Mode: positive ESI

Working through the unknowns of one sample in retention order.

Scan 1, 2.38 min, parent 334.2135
	147.0428 (0.30) <C7H5N3O+•>
	150.0667 (0.27) <C7H8N3O+>
	202.0979 (1.00) <C11H12N3O+>
	203.0989 (0.18)
	204.1111 (0.67)
	220.1093 (0.49) <C11H14N3O2+>
	247.1205 (0.31) <C14H17NO3+•>
	265.1293 (0.54)
	266.1336 (0.12)
	317.1623 (0.11)
Assignment: Ion C18H28N3O3+, likely [M+H]+ of C18H27N3O3; structure open. This scan alone may not settle the call. Confidence 0.88.
Chance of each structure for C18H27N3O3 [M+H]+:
CC(=O)NCCCCNCCCNC(=O)C=Cc1ccc(O)cc1 (in silico): 0.13
CC(=O)NCCCNCCCCNC(=O)C=Cc1ccc(O)cc1 (in silico): 0.06
none of these: 0.81

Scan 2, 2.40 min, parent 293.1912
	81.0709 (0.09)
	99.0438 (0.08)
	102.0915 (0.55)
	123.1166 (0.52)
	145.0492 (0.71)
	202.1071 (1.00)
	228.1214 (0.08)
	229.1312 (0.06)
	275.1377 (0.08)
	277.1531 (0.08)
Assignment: Small ions: 123.1166 C9H15+, 102.0915 C5H12NO+. Formula: undetermined. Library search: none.

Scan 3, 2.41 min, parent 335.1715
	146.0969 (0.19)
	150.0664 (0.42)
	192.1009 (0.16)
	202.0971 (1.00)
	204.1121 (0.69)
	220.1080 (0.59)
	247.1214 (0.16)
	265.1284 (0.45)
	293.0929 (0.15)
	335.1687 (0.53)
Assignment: Small ions: 146.0969 C10H12N+. Formula: undetermined. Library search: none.

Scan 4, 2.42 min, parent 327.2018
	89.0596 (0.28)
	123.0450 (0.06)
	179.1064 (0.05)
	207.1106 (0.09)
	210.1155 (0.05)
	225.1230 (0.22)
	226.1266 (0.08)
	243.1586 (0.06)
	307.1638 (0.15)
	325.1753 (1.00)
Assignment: Composition C14H31O8+; not identified further. This scan alone may not settle the call. Much of the strong signal is not assigned to this ion.

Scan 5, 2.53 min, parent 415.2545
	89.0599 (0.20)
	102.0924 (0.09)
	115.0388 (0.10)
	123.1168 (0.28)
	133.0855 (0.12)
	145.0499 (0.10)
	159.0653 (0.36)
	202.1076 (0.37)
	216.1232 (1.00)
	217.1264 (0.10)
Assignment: Composition C18H39O10+; not identified further. Much of the strong signal is not assigned to this ion.

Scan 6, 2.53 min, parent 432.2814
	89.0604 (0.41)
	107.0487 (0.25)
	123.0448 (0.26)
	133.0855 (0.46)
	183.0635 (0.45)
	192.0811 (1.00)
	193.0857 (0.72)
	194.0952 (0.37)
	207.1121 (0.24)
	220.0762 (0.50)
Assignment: Composition C18H42NO10+; not identified further. This scan alone may not settle the call.

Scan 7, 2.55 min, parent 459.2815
	87.0444 (0.06) <C4H7O2+>
	89.0599 (1.00) <C4H9O2+ (piece *CCOCCO)>
	90.0640 (0.06)
	133.0862 (0.86) <C6H13O3+ (piece *CCOCCOCCO)>
	134.0892 (0.05)
	177.1128 (0.13) <C8H17O4+ (piece *CCOCCOCCOCCO)>
	216.1246 (0.05)
	254.1056 (0.04)
	398.1935 (0.04)
	457.2181 (0.04)
Assignment: Likely decaethylene glycol, OCCOCCOCCOCCOCCOCCOCCOCCOCCOCCO (C20H42O11, [M+H]+). Likely class: Organooxygen compounds. Confidence 0.84.
Chance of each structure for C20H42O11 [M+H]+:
decaethylene glycol, OCCOCCOCCOCCOCCOCCOCCOCCOCCOCCO: 0.84
none of these: 0.16

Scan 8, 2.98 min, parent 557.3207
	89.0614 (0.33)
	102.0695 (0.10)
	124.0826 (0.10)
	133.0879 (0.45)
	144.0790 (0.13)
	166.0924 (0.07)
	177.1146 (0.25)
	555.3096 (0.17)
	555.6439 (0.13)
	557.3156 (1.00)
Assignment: Formula: undetermined. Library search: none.

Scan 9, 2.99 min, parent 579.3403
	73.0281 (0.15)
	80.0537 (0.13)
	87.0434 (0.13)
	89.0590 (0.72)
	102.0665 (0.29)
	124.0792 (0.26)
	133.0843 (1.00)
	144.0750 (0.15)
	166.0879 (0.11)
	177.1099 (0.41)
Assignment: Small ions: 87.0434 C4H7O2+, 73.0281 C3H5O2+. Formula: undetermined. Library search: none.

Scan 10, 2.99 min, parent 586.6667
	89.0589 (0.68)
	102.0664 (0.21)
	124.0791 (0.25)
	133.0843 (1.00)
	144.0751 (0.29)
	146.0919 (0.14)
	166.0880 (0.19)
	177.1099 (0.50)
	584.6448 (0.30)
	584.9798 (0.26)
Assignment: Small ions: 146.0919 C5H12N3O2+. Formula: undetermined. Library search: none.

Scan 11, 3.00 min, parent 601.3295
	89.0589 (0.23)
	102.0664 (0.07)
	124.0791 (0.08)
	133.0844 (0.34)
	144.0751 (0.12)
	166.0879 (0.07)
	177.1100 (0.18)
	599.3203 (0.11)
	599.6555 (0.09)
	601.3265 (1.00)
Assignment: Small ions: 102.0664 C3H8N3O+. Formula: undetermined. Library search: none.

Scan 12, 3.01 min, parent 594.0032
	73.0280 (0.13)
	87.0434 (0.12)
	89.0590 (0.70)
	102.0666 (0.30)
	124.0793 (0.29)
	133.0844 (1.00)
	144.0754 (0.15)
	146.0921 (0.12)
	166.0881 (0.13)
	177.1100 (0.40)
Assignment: Small ions: 146.0921 C5H12N3O2+, 89.0590 C4H9O2+, 87.0434 C4H7O2+, 73.0280 C3H5O2+. Commonly read as 89.0590 (polyethylene glycol unit), though other structures fit. Formula: undetermined. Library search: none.

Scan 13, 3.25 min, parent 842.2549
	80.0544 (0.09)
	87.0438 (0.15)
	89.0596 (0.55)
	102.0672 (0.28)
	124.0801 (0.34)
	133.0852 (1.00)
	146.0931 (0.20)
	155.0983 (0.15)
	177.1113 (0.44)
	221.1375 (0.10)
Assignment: Small ions: 89.0596 C4H9O2+, 87.0438 C4H7O2+. Commonly read as 89.0596 (polyethylene glycol unit), though other structures fit. Formula: undetermined. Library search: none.

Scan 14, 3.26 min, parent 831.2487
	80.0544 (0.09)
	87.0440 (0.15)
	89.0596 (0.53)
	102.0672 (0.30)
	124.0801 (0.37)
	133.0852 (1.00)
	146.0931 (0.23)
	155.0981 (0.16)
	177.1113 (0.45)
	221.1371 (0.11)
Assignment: Small ions: 89.0596 C4H9O2+, 87.0440 C4H7O2+. Commonly read as 89.0596 (polyethylene glycol unit), though other structures fit. Formula: undetermined. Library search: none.

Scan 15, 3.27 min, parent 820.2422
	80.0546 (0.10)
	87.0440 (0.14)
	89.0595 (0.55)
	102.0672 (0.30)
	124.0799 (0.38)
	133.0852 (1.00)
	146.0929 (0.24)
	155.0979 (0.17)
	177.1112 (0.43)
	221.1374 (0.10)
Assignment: Small ions: 89.0595 C4H9O2+, 87.0440 C4H7O2+. Commonly read as 89.0595 (polyethylene glycol unit), though other structures fit. Formula: undetermined. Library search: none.

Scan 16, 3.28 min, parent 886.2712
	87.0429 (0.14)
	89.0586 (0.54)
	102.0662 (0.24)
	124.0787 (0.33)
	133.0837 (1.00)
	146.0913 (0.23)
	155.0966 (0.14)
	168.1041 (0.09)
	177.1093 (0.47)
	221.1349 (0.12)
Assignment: Small ions: 102.0662 C3H8N3O+. Formula: undetermined. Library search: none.

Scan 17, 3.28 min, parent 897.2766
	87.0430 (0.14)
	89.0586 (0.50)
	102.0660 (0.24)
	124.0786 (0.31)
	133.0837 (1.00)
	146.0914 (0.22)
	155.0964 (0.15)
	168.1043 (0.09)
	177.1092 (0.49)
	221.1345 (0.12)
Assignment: Small ions: 102.0660 C3H8N3O+. Formula: undetermined. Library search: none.

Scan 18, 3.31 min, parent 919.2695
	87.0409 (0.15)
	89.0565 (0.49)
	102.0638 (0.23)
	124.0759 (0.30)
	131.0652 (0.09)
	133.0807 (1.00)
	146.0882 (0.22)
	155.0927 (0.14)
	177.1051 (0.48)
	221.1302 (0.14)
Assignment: Small ions: 155.0927 C6H11N4O+, 124.0759 C7H10NO+. Formula: undetermined. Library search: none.

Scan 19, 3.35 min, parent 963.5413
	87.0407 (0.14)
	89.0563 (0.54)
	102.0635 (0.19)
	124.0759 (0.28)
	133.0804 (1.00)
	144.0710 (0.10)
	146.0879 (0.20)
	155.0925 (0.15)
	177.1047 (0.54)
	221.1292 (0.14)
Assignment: Small ions: 155.0925 C6H11N4O+, 124.0759 C7H10NO+. Formula: undetermined. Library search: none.

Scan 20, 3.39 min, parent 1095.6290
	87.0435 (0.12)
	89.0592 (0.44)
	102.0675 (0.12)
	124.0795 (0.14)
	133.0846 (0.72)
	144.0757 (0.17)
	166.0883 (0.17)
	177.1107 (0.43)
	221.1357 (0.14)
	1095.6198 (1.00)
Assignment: Small ions: 89.0592 C4H9O2+, 87.0435 C4H7O2+. Commonly read as 89.0592 (polyethylene glycol unit), though other structures fit. Formula: undetermined. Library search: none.

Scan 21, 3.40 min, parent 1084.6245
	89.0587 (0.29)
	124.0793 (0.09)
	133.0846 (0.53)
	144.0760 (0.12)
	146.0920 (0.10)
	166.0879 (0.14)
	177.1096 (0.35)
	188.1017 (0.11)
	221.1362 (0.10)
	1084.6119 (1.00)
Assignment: Small ions: 146.0920 C5H12N3O2+. Formula: undetermined. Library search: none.

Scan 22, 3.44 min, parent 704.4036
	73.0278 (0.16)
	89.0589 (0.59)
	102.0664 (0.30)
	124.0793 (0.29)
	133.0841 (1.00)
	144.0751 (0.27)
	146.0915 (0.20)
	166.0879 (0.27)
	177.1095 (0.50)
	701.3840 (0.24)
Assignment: Small ions: 102.0664 C3H8N3O+, 73.0278 C3H5O2+. Formula: undetermined. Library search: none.

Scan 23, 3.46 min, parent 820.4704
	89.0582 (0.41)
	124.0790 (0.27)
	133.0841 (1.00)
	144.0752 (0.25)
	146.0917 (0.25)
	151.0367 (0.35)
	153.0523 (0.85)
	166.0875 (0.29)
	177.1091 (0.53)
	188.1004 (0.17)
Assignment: Formula: undetermined. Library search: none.

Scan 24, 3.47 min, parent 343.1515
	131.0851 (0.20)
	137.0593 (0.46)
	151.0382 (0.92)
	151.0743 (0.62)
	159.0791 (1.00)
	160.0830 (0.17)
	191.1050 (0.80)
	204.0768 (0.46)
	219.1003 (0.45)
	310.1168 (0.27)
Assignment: Small ions: 131.0851 C10H11+. Formula: undetermined. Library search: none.

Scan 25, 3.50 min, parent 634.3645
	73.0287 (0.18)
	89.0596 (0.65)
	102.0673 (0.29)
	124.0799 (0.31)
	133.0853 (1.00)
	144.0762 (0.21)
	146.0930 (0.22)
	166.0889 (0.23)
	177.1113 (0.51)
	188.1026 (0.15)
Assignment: Small ions: 144.0762 C5H10N3O2+, 89.0596 C4H9O2+, 73.0287 C3H5O2+. Commonly read as 89.0596 (polyethylene glycol unit), though other structures fit. Formula: undetermined. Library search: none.

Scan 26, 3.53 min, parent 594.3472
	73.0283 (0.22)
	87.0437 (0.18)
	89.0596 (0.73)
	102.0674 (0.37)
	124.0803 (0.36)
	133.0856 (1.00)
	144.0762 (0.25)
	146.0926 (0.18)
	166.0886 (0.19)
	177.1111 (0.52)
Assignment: Small ions: 146.0926 C5H12N3O2+, 144.0762 C5H10N3O2+, 89.0596 C4H9O2+, 87.0437 C4H7O2+, 73.0283 C3H5O2+. Commonly read as 89.0596 (polyethylene glycol unit), though other structures fit. Formula: undetermined. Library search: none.

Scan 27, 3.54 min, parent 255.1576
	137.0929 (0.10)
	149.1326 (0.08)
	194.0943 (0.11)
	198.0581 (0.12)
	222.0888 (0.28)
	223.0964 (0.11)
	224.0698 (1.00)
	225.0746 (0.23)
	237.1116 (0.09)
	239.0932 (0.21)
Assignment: Small ions: 149.1326 C11H17+. Formula: undetermined. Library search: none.

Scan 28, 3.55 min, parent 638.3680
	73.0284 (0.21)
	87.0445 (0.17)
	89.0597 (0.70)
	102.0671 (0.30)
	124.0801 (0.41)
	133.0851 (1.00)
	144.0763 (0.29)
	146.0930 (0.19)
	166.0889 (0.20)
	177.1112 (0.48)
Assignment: Small ions: 144.0763 C5H10N3O2+, 89.0597 C4H9O2+, 87.0445 C4H7O2+, 73.0284 C3H5O2+. Commonly read as 89.0597 (polyethylene glycol unit), though other structures fit. Formula: undetermined. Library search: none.

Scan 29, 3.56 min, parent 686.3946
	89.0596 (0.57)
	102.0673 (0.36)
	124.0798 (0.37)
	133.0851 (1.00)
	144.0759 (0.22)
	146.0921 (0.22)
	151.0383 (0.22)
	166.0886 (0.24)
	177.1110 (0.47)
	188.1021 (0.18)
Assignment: Small ions: 146.0921 C5H12N3O2+, 89.0596 C4H9O2+. Commonly read as 89.0596 (polyethylene glycol unit), though other structures fit. Formula: undetermined. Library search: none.

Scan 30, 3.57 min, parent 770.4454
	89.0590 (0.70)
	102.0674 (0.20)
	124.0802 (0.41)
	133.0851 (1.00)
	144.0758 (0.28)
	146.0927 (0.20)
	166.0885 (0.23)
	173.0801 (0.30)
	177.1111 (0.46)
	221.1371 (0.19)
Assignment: Small ions: 89.0590 C4H9O2+. Commonly read as 89.0590 (polyethylene glycol unit), though other structures fit. Formula: undetermined. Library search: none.

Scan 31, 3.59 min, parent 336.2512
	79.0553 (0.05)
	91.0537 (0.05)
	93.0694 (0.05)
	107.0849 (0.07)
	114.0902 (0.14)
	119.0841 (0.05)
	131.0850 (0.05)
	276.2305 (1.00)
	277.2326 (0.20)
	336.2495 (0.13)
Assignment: Neutral losses: C2H4O2 to 276.2305. Small ions: 131.0850 C10H11+, 107.0849 C8H11+, 93.0694 C7H9+, 91.0537 C7H7+. Formula: undetermined. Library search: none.

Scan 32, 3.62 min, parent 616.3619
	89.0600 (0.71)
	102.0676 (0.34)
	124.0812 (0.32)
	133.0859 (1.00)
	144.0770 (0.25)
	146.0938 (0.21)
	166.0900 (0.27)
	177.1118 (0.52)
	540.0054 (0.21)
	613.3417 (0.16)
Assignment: Small ions: 89.0600 C4H9O2+. Commonly read as 89.0600 (polyethylene glycol unit), though other structures fit. Formula: undetermined. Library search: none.

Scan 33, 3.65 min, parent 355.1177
	137.0603 (0.14) <C8H9O2+>
	143.0481 (0.12)
	151.0390 (1.00) <C8H7O3+>
	175.0754 (0.30) <C11H11O2+>
	203.0698 (0.58) <C12H11O3+>
	235.0728 (0.12)
	295.0979 (0.12) <C18H15O4+ loss of C2H4O2>
	297.0756 (0.12) <C17H13O5+ loss of C3H6O>
	312.0963 (0.26)
	323.0882 (0.12)
Assignment: Ion C20H19O6+, likely [M+H]+ of C20H18O6; structure open. Confidence 0.85.
Chance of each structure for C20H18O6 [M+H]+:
Preussidone, COc1cc(C2=CC(=O)C(C)(c3ccc(O)c(OC)c3)C2=O)ccc1O: 0.18
COc1cc(C2Oc3c(OC)cc(C=CC=O)cc3C2C=O)ccc1O: 0.08
COc1cc(C=C(C=O)C(C=O)=Cc2ccc(O)c(OC)c2)ccc1O: 0.05
COc1cc(-c2oc(-c3ccc(O)c(OC)c3)c(C=O)c2C)ccc1O (in silico): 0.03
none of these: 0.66

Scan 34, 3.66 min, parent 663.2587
	89.0599 (0.22)
	133.0861 (0.29)
	137.0597 (1.00) <C8H9O2+>
	151.0391 (0.72) <C8H7O3+>
	177.1118 (0.14)
	191.0702 (0.17) <C11H11O3+>
	297.1129 (0.63) <C18H17O4+>
	298.1163 (0.13)
	321.1128 (0.19) <C20H17O4+>
	335.1281 (0.18) <C21H19O4+>
Assignment: Tentative composition C40H39O9+. Another ion of the same compound would help confirm this. Confidence 0.70.
